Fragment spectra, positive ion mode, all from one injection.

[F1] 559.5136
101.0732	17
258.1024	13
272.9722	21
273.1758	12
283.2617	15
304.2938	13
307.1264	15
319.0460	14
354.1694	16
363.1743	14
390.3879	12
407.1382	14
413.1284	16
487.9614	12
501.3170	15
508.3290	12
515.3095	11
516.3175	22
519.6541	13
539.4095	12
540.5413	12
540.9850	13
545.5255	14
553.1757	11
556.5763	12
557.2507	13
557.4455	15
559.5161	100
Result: Tentative composition C34H68N2NaO2+. Another ion of the same compound would help confirm this. Much of the strong signal is not assigned to this ion. RT 661 s.

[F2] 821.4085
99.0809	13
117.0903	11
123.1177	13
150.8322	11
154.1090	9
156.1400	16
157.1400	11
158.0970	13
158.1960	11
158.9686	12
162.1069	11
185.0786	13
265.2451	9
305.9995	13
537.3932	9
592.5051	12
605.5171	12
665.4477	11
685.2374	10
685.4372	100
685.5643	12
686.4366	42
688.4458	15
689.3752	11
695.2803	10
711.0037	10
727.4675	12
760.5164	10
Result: Fragments with one fitting formula: 158.0970 C11H12N+, 123.1177 C9H15+. No confident formula. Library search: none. RT 776 s.

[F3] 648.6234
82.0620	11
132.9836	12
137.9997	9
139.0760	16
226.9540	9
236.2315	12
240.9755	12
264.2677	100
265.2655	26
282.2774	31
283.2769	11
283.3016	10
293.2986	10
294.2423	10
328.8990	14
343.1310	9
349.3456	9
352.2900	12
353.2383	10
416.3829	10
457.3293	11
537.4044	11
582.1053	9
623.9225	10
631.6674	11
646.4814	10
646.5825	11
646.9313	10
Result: Composition C42H82NO3+; not identified further. This scan alone may not settle the call. RT 762 s.

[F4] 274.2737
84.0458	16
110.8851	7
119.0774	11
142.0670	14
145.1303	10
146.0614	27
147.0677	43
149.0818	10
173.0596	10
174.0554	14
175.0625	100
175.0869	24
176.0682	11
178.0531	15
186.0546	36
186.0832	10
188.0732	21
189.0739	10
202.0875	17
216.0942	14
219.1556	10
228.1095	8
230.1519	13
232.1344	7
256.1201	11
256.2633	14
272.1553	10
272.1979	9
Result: Precursor loses H2O to 256.2633. Tentative composition C16H36NO2+. This scan alone may not settle the call. Much of the strong signal is not assigned to this ion. RT 664 s.

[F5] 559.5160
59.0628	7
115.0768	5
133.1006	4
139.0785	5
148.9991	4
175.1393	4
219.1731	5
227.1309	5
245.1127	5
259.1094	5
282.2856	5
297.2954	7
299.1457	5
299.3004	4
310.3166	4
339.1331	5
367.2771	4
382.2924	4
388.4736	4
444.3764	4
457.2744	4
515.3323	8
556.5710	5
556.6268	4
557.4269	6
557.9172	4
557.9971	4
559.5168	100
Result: Tentative composition C34H68N2NaO2+. Another ion of the same compound would help confirm this. RT 629 s.

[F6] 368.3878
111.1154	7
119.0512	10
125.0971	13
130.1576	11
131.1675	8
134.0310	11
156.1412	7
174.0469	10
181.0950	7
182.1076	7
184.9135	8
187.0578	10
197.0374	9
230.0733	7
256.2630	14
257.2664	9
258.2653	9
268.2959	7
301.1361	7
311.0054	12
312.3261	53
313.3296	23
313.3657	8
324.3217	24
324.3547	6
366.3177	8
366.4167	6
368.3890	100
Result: Precursor loses C4H8 to 312.3261. Fragment formulas: 312.3261 C20H42NO+, 256.2630 C16H34NO+. Tentative composition C24H50NO+. RT 661 s.

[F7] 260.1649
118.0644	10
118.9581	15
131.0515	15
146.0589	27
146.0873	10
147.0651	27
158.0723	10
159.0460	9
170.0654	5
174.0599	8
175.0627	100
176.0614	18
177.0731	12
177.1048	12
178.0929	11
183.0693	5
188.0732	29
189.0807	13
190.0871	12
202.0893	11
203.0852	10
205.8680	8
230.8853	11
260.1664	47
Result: Peaks explained: 190.0871 C11H12NO2+, 146.0589 C9H8NO+, 118.0644 C8H8N+. Tentatively 2-heptyl-3-hydroxy-4(1H)-Quinolone, CCCCCCCc1nc2ccccc2c(O)c1O (C16H21NO2, [M+H]+). RT 798 s.

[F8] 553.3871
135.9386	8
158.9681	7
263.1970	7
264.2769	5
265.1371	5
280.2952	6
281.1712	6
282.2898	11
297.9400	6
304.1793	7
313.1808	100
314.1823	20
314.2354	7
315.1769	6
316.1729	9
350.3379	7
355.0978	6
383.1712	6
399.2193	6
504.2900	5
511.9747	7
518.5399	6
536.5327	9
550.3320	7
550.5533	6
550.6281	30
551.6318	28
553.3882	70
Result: Fragment formulas: 313.1808 C20H25O3+, 281.1712 C14H26NaO4+, 263.1970 C15H28NaO2+. [M+Na]+ of C33H54O5; a weak lead is vitamin e succinate, Cc1c(C)c2c(c(C)c1OC(=O)CCC(=O)O)CCC(C)(CCCC(C)CCCC(C)CCCC(C)C)O2 or something close to it. RT 652 s.
Candidates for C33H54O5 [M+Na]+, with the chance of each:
- vitamin e succinate, Cc1c(C)c2c(c(C)c1OC(=O)CCC(=O)O)CCC(C)(CCCC(C)CCCC(C)CCCC(C)C)O2, p=61%
- CC(=O)Oc1c(C)c(C)c2c(c1C)CC(OC(C)=O)C(C)(CCCC(C)CCCC(C)CCCC(C)C)O2, p=3%
- something else, p=36%

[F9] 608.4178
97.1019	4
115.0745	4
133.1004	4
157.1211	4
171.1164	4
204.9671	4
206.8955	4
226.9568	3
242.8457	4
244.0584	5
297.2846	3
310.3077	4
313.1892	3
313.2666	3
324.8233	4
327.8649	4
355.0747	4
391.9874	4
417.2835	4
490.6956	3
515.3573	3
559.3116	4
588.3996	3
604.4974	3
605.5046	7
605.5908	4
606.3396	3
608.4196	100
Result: Tentative composition C38H55N3NaO2+. Another ion of the same compound would help confirm this. RT 703 s.

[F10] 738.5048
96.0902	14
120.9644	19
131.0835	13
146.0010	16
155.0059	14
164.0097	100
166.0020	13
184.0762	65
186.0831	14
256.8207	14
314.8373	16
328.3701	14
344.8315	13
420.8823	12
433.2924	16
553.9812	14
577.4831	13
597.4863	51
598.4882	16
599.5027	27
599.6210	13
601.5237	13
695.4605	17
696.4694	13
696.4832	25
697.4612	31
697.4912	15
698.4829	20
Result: Precursor loses C2H8NO4P to 597.4863. Tentative composition C39H74NNaO8P+. RT 794 s.

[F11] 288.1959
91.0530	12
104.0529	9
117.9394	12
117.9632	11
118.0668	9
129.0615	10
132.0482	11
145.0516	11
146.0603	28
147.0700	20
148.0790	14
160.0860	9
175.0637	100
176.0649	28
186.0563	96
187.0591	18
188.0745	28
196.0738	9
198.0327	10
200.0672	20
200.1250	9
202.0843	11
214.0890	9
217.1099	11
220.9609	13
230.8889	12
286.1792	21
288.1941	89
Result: Composition C18H26NO2+; not identified further. RT 736 s.

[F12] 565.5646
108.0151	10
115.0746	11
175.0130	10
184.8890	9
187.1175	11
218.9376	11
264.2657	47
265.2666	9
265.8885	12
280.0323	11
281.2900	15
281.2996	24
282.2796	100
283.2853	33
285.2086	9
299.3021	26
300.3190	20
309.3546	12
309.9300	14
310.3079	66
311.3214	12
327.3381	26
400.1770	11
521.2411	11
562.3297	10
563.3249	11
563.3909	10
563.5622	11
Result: Assigned ions: 310.3079 C20H40NO+, 282.2796 C18H36NO+. Tentative composition C36H73N2O2+. RT 678 s.

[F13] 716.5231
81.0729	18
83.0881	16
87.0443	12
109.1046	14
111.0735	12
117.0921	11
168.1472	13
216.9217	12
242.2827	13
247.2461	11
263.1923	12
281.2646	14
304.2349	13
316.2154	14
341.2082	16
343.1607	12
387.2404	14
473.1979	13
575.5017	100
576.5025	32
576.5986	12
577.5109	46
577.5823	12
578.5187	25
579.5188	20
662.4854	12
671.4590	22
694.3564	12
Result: Precursor loses C2H8NO4P to 575.5017. Peaks explained: 671.4590 C37H68O8P+, 575.5017 C37H67O4+. Tentative composition C39H75NO8P+. RT 666 s.

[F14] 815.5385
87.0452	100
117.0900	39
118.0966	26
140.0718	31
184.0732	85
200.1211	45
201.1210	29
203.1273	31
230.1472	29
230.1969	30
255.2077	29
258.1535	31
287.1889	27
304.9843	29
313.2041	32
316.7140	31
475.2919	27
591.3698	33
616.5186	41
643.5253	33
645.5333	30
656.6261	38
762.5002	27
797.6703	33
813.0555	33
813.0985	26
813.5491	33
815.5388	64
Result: Fragments with one fitting formula: 140.0718 C7H10NO2+, 118.0966 C4H12N3O+, 87.0452 C4H7O2+. No confident formula. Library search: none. RT 639 s.

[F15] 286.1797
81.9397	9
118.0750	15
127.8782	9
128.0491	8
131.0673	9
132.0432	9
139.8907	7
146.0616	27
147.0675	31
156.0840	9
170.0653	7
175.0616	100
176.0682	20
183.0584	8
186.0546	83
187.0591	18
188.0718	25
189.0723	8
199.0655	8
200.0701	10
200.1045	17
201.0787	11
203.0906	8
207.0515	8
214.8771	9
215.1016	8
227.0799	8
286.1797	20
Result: Fragment formulas: 200.0701 C12H10NO2+, 188.0718 C11H10NO2+, 186.0546 C11H8NO2+, 132.0432 C8H6NO+. Ion C18H24NO2+, likely [M+H]+ of C18H23NO2; structure open. RT 785 s.
Candidates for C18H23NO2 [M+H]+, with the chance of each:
- 1-hydroxy-2-(non-1-en-1-yl)quinolin-4-one, CCCCCCCC=Cc1cc(=O)c2ccccc2n1O, p=20%
- something else, p=80%

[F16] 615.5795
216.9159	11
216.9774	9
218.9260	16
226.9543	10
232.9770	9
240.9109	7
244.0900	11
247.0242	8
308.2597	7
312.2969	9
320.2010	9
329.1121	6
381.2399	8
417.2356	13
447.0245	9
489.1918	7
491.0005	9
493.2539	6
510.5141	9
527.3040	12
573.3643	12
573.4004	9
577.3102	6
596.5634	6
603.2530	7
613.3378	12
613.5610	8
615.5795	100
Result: Tentative composition C38H76N2NaO2+. Another ion of the same compound would help confirm this. RT 784 s.

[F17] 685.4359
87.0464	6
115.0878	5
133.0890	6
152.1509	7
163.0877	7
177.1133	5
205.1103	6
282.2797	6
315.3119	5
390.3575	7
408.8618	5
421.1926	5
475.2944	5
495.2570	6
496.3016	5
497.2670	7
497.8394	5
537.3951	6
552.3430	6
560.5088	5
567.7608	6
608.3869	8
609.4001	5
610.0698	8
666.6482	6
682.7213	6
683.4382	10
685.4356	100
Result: Composition C42H63NaO4P+; not identified further. Another ion of the same compound would help confirm this. RT 767 s.

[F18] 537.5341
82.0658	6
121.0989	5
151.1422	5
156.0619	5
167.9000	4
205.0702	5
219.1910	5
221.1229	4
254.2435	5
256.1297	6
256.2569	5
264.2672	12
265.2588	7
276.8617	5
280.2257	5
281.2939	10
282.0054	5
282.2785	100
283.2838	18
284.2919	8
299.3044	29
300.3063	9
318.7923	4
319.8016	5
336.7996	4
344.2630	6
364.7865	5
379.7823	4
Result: Ion C34H69N2O2+, likely [M+H]+ of C34H68N2O2; structure open. RT 662 s.
Candidates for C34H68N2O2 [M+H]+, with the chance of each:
- N-[2-(hexadecanoylamino)ethyl]hexadecanamide, CCCCCCCCCCCCCCCC(=O)NCCNC(=O)CCCCCCCCCCCCCCC, p=38%
- 2-hexyl-N-[2-(2-hexyldecanoylamino)ethyl]decanamide, CCCCCCCCC(CCCCCC)C(=O)NCCNC(=O)C(CCCCCC)CCCCCCCC, p=3%
- something else, p=59%

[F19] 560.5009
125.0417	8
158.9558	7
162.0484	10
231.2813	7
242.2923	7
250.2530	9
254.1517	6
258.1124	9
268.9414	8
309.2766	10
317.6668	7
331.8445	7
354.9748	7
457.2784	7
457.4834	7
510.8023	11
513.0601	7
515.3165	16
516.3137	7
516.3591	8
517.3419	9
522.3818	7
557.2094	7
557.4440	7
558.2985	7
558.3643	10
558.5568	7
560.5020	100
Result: Composition C34H67NNaO3+; not identified further. Another ion of the same compound would help confirm this. RT 756 s.

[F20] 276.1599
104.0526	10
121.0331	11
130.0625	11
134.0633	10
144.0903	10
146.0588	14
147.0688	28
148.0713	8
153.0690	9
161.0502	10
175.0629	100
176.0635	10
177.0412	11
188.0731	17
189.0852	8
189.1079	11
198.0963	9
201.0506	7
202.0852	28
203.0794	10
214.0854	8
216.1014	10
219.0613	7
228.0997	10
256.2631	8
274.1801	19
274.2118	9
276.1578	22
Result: Fragments: 216.1014 C13H14NO2+, 214.0854 C13H12NO2+, 202.0852 C12H12NO2+, 146.0588 C9H8NO+. Ion C16H22NO3+, likely [M+H]+ of C16H21NO3; structure open. RT 630 s.
Candidates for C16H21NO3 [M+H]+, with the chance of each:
- 3-hydroxy-2-(7-hydroxyheptyl)-1H-quinolin-4-one, OCCCCCCCc1nc2ccccc2c(O)c1O (in silico), p=11%
- something else, p=89%

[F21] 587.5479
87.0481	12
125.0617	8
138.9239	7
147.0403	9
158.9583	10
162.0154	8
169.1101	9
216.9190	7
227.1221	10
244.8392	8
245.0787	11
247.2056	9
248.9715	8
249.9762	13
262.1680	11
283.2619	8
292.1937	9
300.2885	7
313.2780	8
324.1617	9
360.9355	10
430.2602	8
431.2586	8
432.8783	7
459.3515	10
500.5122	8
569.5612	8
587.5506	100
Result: Tentative composition C36H72N2NaO2+. Another ion of the same compound would help confirm this. RT 664 s.

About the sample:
Study organism: Homo sapiens
Mass spectrometer: maXis
Preparation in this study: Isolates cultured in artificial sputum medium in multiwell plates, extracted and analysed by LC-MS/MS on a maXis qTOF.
Study design: Cystic fibrosis bacterial and fungal isolates were grown in artificial sputum medium in plate format and profiled by LC-MS/MS. The design is a collection of isolates with blanks and mixed-culture controls, not a designed comparison.
This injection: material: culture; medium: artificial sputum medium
Title: CF Strains ASM Media
